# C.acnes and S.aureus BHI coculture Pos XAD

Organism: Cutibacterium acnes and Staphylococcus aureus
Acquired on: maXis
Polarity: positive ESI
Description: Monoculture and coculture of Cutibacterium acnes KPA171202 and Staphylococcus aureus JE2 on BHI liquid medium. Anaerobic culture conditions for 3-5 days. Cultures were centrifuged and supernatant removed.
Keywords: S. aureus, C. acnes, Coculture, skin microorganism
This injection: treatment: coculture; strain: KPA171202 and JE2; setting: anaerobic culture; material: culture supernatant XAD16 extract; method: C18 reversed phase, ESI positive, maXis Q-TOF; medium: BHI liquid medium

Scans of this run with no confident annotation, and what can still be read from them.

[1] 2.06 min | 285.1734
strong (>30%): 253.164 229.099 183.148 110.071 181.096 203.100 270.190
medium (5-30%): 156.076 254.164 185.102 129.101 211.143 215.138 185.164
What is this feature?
Low-mass fragments fit 110.071 C5H8N3+. Formula: undetermined. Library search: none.

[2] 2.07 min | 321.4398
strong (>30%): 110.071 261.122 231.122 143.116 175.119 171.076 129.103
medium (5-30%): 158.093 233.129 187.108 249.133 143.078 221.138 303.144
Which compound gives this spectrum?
Formula: undetermined. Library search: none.

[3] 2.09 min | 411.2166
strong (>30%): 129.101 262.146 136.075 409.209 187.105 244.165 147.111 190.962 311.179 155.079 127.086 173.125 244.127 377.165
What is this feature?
Formula: undetermined. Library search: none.

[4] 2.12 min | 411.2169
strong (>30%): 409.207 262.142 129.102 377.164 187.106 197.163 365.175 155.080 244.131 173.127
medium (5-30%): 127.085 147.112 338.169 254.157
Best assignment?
Neutral losses: C2H6O to 365.175. Low-mass fragments fit 147.112 C6H15N2O2+. Formula: undetermined. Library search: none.

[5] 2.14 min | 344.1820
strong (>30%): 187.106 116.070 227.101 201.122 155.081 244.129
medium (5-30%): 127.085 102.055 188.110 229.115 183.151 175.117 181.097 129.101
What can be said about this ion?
Fragments: 227.101 C10H15N2O4+, 187.106 C8H15N2O3+, 116.070 C5H10NO2+. Best ion formula, uncertain: C15H26N3O6+.

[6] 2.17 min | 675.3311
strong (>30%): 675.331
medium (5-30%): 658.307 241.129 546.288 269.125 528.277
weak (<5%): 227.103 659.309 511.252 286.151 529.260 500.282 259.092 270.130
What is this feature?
Neutral losses: NH3 to 658.307, C5H7NO3 to 546.288. Ion C27H47N8O12+, likely [M+H]+ of C27H46N8O12; structure open.
Possible structures for C27H46N8O12 [M+H]+ (probability): 0.16 CC(C)CC(NC(=O)C(CCC(=O)O)NC(=O)C(N)CCCN=C(N)N)C(=O)NC(CCC(=O)O)C(=O)NC(CCC(=O)O)C(=O)O; 0.05 CCC(C)C(NC(=O)C(CCC(=O)O)NC(=O)C(N)CCCNC(=N)N)C(=O)NC(CCC(=O)O)C(=O)NC(CCC(=O)O)C(=O)O (in silico); 0.79 not listed

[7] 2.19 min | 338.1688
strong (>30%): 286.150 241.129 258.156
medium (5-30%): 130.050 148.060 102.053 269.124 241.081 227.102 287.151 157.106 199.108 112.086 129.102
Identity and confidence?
Low-mass fragments fit 130.050 C5H8NO3+. Formula: undetermined. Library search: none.

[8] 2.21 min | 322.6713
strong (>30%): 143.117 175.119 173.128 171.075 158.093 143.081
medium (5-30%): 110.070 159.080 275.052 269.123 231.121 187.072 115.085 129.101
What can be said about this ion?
Low-mass fragments fit 110.070 C5H8N3+. Formula: undetermined. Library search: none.

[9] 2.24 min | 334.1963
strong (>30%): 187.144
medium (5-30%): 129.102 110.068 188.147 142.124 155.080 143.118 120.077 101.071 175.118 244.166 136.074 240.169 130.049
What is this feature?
Ion C14H28N3O6+, likely [M+H]+ of C14H27N3O6; structure open.

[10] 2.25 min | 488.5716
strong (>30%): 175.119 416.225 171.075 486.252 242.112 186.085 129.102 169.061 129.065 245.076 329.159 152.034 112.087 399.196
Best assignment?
Low-mass fragments fit 129.102 C6H13N2O+, 129.065 C5H9N2O2+. Formula: undetermined. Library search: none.

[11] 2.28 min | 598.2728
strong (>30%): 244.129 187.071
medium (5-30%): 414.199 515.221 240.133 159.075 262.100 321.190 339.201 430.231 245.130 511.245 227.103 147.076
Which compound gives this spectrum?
Low-mass fragments fit 147.076 C5H11N2O3+. Formula: undetermined. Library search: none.

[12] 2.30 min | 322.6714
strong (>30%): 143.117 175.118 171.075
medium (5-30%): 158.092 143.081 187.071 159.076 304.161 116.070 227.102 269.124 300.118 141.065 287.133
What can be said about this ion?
Low-mass fragments fit 116.070 C5H10NO2+. Formula: undetermined. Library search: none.

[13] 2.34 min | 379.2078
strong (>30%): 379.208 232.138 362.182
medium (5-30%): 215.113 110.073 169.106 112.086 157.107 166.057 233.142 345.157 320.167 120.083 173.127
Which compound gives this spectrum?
Neutral losses: NH3 to 362.182. Main product ions: 362.182 C17H24N5O4+, 232.138 C8H18N5O3+, 215.113 C8H15N4O3+, 112.086 C5H10N3+. Tentatively Arg-Gly-Phe, NC(N)=NCCCC(N)C(=O)NCC(=O)NC(Cc1ccccc1)C(=O)O or a related isomer (C17H26N6O4, [M+H]+).
Possible structures for C17H26N6O4 [M+H]+ (probability): 0.69 Arg-Gly-Phe, NC(N)=NCCCC(N)C(=O)NCC(=O)NC(Cc1ccccc1)C(=O)O; 0.31 not listed

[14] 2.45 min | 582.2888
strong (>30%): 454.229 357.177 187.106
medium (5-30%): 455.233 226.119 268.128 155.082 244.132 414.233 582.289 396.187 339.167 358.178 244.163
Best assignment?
Peaks explained: 454.229 C20H32N5O7+, 268.128 C12H18N3O4+, 244.132 C15H18NO2+, 226.119 C10H16N3O3+, 187.106 C8H15N2O3+, 155.082 C7H11N2O2+. Ion C25H40N7O9+, likely [M+H]+ of C25H39N7O9; structure open.
Possible structures for C25H39N7O9 [M+H]+ (probability): 0.16 CC(N)C(=O)NCC(=O)N1CCCC1C(=O)N1CC(O)CC1C(=O)NCC(=O)N1CCCC1C(=O)NC(C)C(=O)O (in silico); 0.84 not listed

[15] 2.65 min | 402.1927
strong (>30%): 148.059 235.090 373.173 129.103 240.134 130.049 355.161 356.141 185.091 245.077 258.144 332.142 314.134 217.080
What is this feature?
Low-mass fragments fit 130.049 C5H8NO3+. Formula: undetermined. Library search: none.

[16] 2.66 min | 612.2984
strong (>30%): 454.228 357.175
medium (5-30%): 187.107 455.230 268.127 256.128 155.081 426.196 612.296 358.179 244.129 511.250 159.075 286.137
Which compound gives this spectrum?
Fragments: 454.228 C20H32N5O7+, 187.107 C8H15N2O3+, 155.081 C7H11N2O2+. Best ion formula, uncertain: C26H42N7O10+.

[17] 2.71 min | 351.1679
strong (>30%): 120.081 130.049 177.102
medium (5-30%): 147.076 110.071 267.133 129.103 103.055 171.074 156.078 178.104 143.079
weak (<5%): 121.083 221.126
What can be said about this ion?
Fragment formulas: 177.102 C10H13N2O+, 147.076 C5H11N2O3+, 130.049 C5H8NO3+, 120.081 C8H10N+. Tentatively Gly-Phe-Gln, NCC(=O)NC(Cc1ccccc1)C(=O)NC(CCC(N)=O)C(=O)O or a related isomer (C16H22N4O5, [M+H]+).
Possible structures for C16H22N4O5 [M+H]+ (probability): 0.68 Gly-Phe-Gln, NCC(=O)NC(Cc1ccccc1)C(=O)NC(CCC(N)=O)C(=O)O; 0.32 not listed

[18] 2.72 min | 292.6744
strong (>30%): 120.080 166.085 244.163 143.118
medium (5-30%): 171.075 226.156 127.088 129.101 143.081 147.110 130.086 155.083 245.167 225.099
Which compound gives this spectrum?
Formula: undetermined. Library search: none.

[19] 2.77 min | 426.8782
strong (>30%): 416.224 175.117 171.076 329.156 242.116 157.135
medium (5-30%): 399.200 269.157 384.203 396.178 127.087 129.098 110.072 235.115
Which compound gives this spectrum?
Low-mass fragments fit 127.087 C6H11N2O+. Formula: undetermined. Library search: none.

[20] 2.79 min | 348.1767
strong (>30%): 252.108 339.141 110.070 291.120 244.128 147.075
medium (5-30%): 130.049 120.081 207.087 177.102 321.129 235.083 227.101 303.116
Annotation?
Low-mass fragments fit 147.075 C5H11N2O3+, 130.049 C5H8NO3+, 110.070 C5H8N3+. Formula: undetermined. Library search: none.

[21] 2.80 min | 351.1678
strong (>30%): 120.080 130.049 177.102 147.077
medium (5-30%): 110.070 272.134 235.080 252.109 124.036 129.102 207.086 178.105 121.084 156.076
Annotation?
Assigned ions: 207.086 C9H11N4O2+, 177.102 C10H13N2O+, 147.077 C5H11N2O3+, 129.102 C6H13N2O+, 120.080 C8H10N+, 110.070 C5H8N3+. Tentatively Gly-Phe-Gln, NCC(=O)NC(Cc1ccccc1)C(=O)NC(CCC(N)=O)C(=O)O or a related isomer (C16H22N4O5, [M+H]+).
Possible structures for C16H22N4O5 [M+H]+ (probability): 0.35 Gly-Phe-Gln, NCC(=O)NC(Cc1ccccc1)C(=O)NC(CCC(N)=O)C(=O)O; 0.65 not listed

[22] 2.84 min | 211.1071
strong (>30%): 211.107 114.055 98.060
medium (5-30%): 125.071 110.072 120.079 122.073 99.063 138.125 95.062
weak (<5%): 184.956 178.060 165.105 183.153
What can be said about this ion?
Ion C10H15N2O3+, likely [M+H]+ of C10H14N2O3; structure open. This scan alone may not settle the call.
Possible structures for C10H14N2O3 [M+H]+ (probability): 0.26 Cyclic-Pro-hyp, O=C1C2CC(O)CN2C(=O)C2CCCN12; 0.74 not listed

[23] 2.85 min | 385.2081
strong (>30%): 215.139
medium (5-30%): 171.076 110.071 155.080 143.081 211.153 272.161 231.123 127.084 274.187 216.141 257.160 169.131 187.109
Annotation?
Assigned ions: 257.160 C11H21N4O3+, 231.123 C11H19O5+, 215.139 C10H19N2O3+, 171.076 C7H11N2O3+, 143.081 C6H11N2O2+, 110.071 C5H8N3+. Best ion formula, uncertain: C17H29N4O6+.

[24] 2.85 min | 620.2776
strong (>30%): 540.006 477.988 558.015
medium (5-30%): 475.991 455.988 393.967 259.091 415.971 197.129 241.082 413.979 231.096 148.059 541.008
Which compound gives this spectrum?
Ion C25H42N5O13+, likely [M+H]+ of C25H41N5O13; structure open. Much of the strong signal is not assigned to this ion.

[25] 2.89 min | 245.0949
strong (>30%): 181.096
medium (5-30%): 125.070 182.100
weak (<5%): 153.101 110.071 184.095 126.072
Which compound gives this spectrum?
Main product ions: 181.096 C9H13N2O2+, 125.070 C6H9N2O+. Tentatively Cyclo(L-Pro-OMet), C[S+]([O-])CCC1NC(=O)C2CCCN2C1=O or a related isomer (C10H16N2O3S, [M+H]+). Class: Carboxylic acids and derivatives.
Possible structures for C10H16N2O3S [M+H]+ (probability): 0.63 Cyclo(L-Pro-OMet), C[S+]([O-])CCC1NC(=O)C2CCCN2C1=O; 0.37 not listed

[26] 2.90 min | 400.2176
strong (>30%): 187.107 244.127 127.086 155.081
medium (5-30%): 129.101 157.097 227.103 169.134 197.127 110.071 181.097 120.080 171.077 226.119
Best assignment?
Fragments: 187.107 C8H15N2O3+, 127.086 C6H11N2O+. Ion C17H30N5O6+, likely [M+H]+ of C17H29N5O6; structure open.

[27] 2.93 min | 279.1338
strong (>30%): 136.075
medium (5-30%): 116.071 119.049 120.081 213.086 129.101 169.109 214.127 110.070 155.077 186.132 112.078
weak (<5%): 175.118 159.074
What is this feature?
Fragment formulas: 213.086 C9H13N2O4+, 136.075 C8H10NO+, 129.101 C6H13N2O+, 120.081 C8H10N+, 119.049 C8H7O+, 116.071 C5H10NO2+. Tentatively tyrosyl-proline, NC(Cc1ccc(O)cc1)C(=O)N1CCCC1C(=O)O or a related isomer (C14H18N2O4, [M+H]+). Class: Carboxylic acids and derivatives.
Possible structures for C14H18N2O4 [M+H]+ (probability): 0.51 tyrosyl-proline, NC(Cc1ccc(O)cc1)C(=O)N1CCCC1C(=O)O; 0.49 not listed

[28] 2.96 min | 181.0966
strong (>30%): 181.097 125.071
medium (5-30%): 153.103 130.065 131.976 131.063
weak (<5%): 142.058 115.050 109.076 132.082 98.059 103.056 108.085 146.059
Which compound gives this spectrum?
Neutral losses: CO to 153.103. Main product ions: 153.103 C8H13N2O+, 146.059 C9H8NO+, 125.071 C6H9N2O+, 115.050 C4H7N2O2+, 109.076 C6H9N2+, 98.059 C5H8NO+. Best ion formula, uncertain: C9H13N2O2+.

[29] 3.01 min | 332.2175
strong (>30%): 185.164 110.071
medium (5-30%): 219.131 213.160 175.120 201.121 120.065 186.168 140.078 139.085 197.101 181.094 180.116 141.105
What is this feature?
Peaks explained: 213.160 C11H21N2O2+, 185.164 C10H21N2O+, 110.071 C5H8N3+. Best ion formula, uncertain: C15H30N3O5+.
Possible structures for C15H29N3O5 [M+H]+ (probability): 0.11 Leu-Val-Thr, CC(C)CC(N)C(=O)NC(C(=O)NC(C(=O)O)C(C)O)C(C)C; 0.04 CCCC(NC(=O)C(N)CC(C)C)C(=O)NC(C(=O)O)C(C)O (in silico); 0.03 Val-Leu-Thr, CC(C)CC(NC(=O)C(N)C(C)C)C(=O)NC(C(=O)O)C(C)O; 0.82 not listed
